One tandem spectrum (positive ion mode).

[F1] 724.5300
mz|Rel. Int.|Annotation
87.0442|999|C4H7O2+
59.0497|979|C3H7O+
361.2735|332|C23H37O3+
364.2625|196|
57.0341|190|C3H5O+
81.0701|190|C6H9+
95.0856|180|C7H11+
67.0547|174|C5H7+
164.0086|155|
117.0909|143|C6H13O2+
93.0700|82|C7H9+
120.9664|81|
119.0859|80|C9H11+
105.0699|74|C8H9+
Call: Tentative composition C41H75NO7P+. Class: Glycerophospholipids. This scan alone may not settle the call. (p = 0.86). It comes off at 7.2 min.

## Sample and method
MS platform: Q Exactive
Method: C18 positive ESI, Q Exactive
Run type: blank
Title: Amerindians UrbanizationGradient
Repository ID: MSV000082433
